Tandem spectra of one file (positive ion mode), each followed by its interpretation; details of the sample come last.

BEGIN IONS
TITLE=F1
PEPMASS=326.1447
98.985 100
85.029 99 C4H5O2+
105.019 81 C3H5O4+
127.039 65 C6H7O3+
87.008 52 C3H3O3+
69.034 38 C4H5O+
70.066 32
145.050 29 C6H9O4+
97.029 29 C5H5O2+
109.029 26 C6H5O2+
231.051 19 C9H11O7+ loss of C3H13NO2
81.034 18 C5H5O+
213.124 15
174.993 14
99.045 12 C5H7O2+
159.029 10 C6H7O5+
249.061 8 C9H13O8+ loss of C3H11NO
86.097 7
57.034 6 C3H5O+
61.029 6 C2H5O2+
164.071 5 C9H10NO2+
183.149 4
211.144 4
73.029 4 C3H5O2+
110.072 4
163.039 4 C9H7O3+
164.043 4
55.019 4
END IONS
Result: Composition C12H24NO9+; not identified further. (p = 0.99). CE 27.5.

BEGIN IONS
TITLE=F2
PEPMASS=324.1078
162.055 100 C9H8NO2+
324.105 5 C15H18NO7+ precursor
120.081 4 C8H10N+
85.029 2
END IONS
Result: C15H18NO7+; most likely C15H17NO7 as [M+H]+. No structure assigned. (p = 0.88). CE 27.5.

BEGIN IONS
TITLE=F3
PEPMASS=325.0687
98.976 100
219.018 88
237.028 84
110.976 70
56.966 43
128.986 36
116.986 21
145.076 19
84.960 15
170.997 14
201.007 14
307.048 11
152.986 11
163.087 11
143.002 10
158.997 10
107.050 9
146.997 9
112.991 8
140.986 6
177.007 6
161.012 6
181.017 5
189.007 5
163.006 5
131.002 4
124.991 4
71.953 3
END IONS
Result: Small ions: 145.076 C9H9N2+, 107.050 C7H7O+. Formula: undetermined. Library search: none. CE 27.5.

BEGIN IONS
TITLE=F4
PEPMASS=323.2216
291.102 100
81.071 71 C6H9+
99.081 69 C6H11O+
161.060 63 C10H9O2+
137.060 57 C8H9O2+
231.081 54
93.070 54 C7H9+
79.055 51 C6H7+
67.055 50 C5H7+
105.070 45 C8H9+
203.086 42
95.086 40 C7H11+
259.076 39
69.071 38 C5H9+
109.065 36 C7H9O+
107.086 32 C8H11+
119.086 31 C9H11+
248.083 31
91.055 30 C7H7+
213.149 29 C12H21O3+
121.101 28 C9H13+
263.107 28
273.185 25 C18H25O2+ loss of CH6O2
202.078 23
123.117 20 C9H15+
95.050 19 C6H7O+
199.075 19
133.101 18 C10H13+
END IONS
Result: C19H31O4+; most likely C19H30O4 as [M+H]+. No structure assigned. (p = 0.72). CE 27.5.

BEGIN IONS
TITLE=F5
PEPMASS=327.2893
98.985 100
81.071 58 C6H9+
95.086 37 C7H11+
123.117 26 C9H15+
109.102 23 C8H13+
69.071 23 C5H9+
93.070 19 C7H9+
107.086 18 C8H11+
137.060 16
67.055 13 C5H7+
79.055 13 C6H7+
174.992 11
137.133 11 C10H17+
149.133 11 C11H17+
121.102 10 C9H13+
135.117 10 C10H15+
55.055 9 C4H7+
85.065 7 C5H9O+
83.086 7 C6H11+
111.081 7 C7H11O+
133.065 6
163.076 6
99.081 5 C6H11O+
105.070 5 C8H9+
57.071 5 C4H9+
153.127 5 C10H17O+
163.149 5 C12H19+
91.055 5 C7H7+
END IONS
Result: C20H39O3+; most likely C20H38O3 as [M+H]+. No structure assigned. (p = 0.87). CE 27.5.

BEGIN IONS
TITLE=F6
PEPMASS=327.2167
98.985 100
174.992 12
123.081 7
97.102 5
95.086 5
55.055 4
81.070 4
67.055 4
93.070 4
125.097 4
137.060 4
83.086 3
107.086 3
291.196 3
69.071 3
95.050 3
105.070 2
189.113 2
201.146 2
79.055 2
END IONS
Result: C18H31O5+; most likely C18H30O5 as [M+H]+. No structure assigned. Some main peaks are unassigned, so the spectrum may be mixed. CE 27.5.

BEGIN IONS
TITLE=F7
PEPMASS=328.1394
166.087 100 C9H12NO2+
98.985 56
148.076 44 C9H10NO+
85.029 14 C4H5O2+
120.081 13 C8H10N+
72.082 9 C4H10N+
69.034 8 C4H5O+
93.071 7 C7H9+
150.092 6 C9H12NO+
70.066 5 C4H8N+
97.029 5 C5H5O2+
122.097 4 C8H12N+
121.089 4
103.055 4 C8H7+
138.091 4 C8H12NO+
174.992 4
91.055 4
86.097 3
79.055 2
130.065 2
127.039 2
61.029 2
145.050 2
81.034 2
328.139 2 C15H22NO7+ precursor
END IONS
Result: Best ion formula, uncertain: C15H22NO7+. (p = 0.52). CE 27.5.
Structure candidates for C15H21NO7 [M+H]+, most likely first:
O=C(NCCOC1OC(CO)C(O)C(O)C1O)c1ccccc1 (in silico): 8%
O=C(c1ccccc1)N(CCO)C1OC(CO)C(O)C(O)C1O: 3%
other: 89%

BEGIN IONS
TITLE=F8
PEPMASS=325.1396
191.082 100 C10H11N2O2+ (*n1c(=O)c(=O)[nH]c2cc(C)c(C)cc21)
307.129 34 C15H19N2O5+ loss of H2O
325.139 21 C15H21N2O6+ precursor
81.034 16 C5H5O+
69.034 16 C4H5O+
173.071 12 C10H9N2O+
147.092 8 C9H11N2+
145.076 7 C9H9N2+
118.066 7 C8H8N+
99.045 6 C5H7O2+
175.087 5 C10H11N2O+
71.050 5 C4H7O+
57.034 3
53.040 3
117.055 2
END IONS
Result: [M+H]+ of C15H20N2O6, probably Quinoxalinedione + 2Methyl +, Cc1cc2[nH]c(=O)c(=O)n(CC(O)C(O)C(O)CO)c2cc1C. Likely class: Diazanaphthalenes. (p = 0.83). CE 27.5.
Structure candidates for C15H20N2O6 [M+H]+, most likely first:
Quinoxalinedione + 2Methyl +, Cc1cc2[nH]c(=O)c(=O)n(CC(O)C(O)C(O)CO)c2cc1C: 83%
other: 17%

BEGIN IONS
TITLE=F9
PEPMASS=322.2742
62.061 100 C2H8NO+
67.055 18 C5H7+
81.071 17 C6H9+
322.274 15 C20H36NO2+ precursor
93.070 13 C7H9+
95.086 13 C7H11+
79.055 10 C6H7+
107.086 7 C8H11+
121.102 6 C9H13+
91.055 6 C7H7+
109.102 5 C8H13+
55.055 5 C4H7+
119.086 5 C9H11+
135.117 4 C10H15+
261.222 4
69.071 4
105.070 3
131.086 3
304.265 3
123.117 3
149.133 3
145.102 2
83.086 2
305.247 2
161.133 2
END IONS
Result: Tentatively the lipid NAE 18:3 (C20H35NO2, [M+H]+). (p = 0.98). CE 27.5.

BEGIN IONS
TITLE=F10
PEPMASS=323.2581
81.071 100 C6H9+
95.086 48 C7H11+
161.060 40
291.102 39
123.117 37 C9H15+
93.070 33 C7H9+
137.060 29 C8H9O2+
109.102 29 C8H13+
69.071 26 C5H9+
121.101 26 C9H13+
107.086 26 C8H11+
79.055 25 C6H7+
231.081 24
67.055 23 C5H7+
203.086 19
149.133 19 C11H17+
105.070 18 C8H9+
137.132 15 C10H17+
259.075 14
111.081 14 C7H11O+
263.107 13
55.055 12 C4H7+
305.247 11
135.117 11 C10H15+
127.112 11 C8H15O+
199.076 11
248.083 11
97.065 10 C6H9O+
END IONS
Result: C20H35O3+; most likely C20H34O3 as [M+H]+. No structure assigned. (p = 0.81). CE 27.5.

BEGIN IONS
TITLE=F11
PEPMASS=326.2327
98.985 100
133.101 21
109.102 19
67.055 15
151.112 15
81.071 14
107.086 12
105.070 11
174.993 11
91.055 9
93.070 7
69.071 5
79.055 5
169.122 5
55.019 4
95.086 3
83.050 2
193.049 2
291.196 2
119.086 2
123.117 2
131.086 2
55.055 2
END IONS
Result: C18H32NO4+; most likely C18H28O4 as [M+NH4]+. No structure assigned. Some main peaks are unassigned, so the spectrum may be mixed. CE 27.5.

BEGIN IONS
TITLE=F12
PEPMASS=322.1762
120.081 100 C8H10N+
72.082 61 C4H10N+
219.149 29 C13H19N2O+
223.108 18 C11H15N2O3+ loss of C5H9NO
247.144 7 C14H19N2O2+ loss of C2H5NO2
55.055 7 C4H7+
70.066 5 C4H8N+
86.097 4 C5H12N+
103.055 2
END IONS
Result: [M+H]+ of C16H23N3O4; probably Val-Phe-Gly, CC(C)C(N)C(=O)NC(Cc1ccccc1)C(=O)NCC(=O)O or a near isomer. Likely class: Polypeptides. (p = 0.73). CE 27.5.
Structure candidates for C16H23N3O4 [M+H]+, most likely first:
Val-Phe-Gly, CC(C)C(N)C(=O)NC(Cc1ccccc1)C(=O)NCC(=O)O: 73%
other: 27%

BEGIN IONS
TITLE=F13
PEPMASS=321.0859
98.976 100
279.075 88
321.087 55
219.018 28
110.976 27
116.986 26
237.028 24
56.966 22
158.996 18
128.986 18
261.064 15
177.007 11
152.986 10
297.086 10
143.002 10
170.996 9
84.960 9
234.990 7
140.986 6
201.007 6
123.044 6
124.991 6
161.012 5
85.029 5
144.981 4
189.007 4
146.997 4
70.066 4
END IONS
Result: Probably not a sample metabolite as such: calcium adduct ion, CaC11H21O8+. (p = 0.61). CE 27.5.

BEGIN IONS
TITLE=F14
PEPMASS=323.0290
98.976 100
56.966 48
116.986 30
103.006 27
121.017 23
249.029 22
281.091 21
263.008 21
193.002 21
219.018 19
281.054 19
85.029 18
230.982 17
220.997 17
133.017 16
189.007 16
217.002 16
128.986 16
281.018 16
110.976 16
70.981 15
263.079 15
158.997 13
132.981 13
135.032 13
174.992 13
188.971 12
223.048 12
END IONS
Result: Probably not a sample metabolite as such: calcium adduct ion, CaC9H15O10+. (p = 0.64). CE 27.5.

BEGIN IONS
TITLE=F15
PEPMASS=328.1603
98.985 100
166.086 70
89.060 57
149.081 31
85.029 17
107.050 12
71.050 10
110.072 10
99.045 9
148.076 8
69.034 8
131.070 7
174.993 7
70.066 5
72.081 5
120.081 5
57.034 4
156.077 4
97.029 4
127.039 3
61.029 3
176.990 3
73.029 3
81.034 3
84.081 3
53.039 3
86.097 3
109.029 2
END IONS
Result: Small ions: 149.081 C6H13O4+, 131.070 C6H11O3+, 110.072 C5H8N3+, 107.050 C7H7O+, 99.045 C5H7O2+, 89.060 C4H9O2+, 85.029 C4H5O2+. Possible markers: 89.060 (polyethylene glycol unit). Formula: undetermined. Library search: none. CE 27.5.

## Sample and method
Study organism: Bletilla striata
MS platform: Q Exactive
Data set: Reference metabolome of Bletilla striata, several tissues, redundant spectra removed
